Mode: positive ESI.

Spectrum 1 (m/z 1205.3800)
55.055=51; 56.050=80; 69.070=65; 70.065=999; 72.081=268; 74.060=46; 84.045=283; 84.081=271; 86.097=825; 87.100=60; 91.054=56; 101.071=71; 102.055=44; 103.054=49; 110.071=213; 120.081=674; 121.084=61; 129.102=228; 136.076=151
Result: Low-mass fragments fit 136.076 C8H10NO+, 129.102 C6H13N2O+, 120.081 C8H10N+, 110.071 C5H8N3+, 101.071 C4H9N2O+, 91.054 C7H7+, 86.097 C5H12N+, 84.081 C5H10N+, 84.045 C4H6NO+, 72.081 C4H10N+, 70.065 C4H8N+, 69.070 C5H9+, 56.050 C3H6N+, 55.055 C4H7+. Possible markers: 136.076 (tyrosine immonium), 120.081 (phenylalanine immonium), 110.071 (histidine immonium). Elutes at 274 s.

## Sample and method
Organism or sample type: Mus musculus
Mass spectrometer: Q Exactive
Preparation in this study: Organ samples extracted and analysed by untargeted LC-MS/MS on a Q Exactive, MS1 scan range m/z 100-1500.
Run details: sex: female; material: lung
Data set: ABX 3D Mouse Plates 22-28
Keywords: 3DMouse
Repository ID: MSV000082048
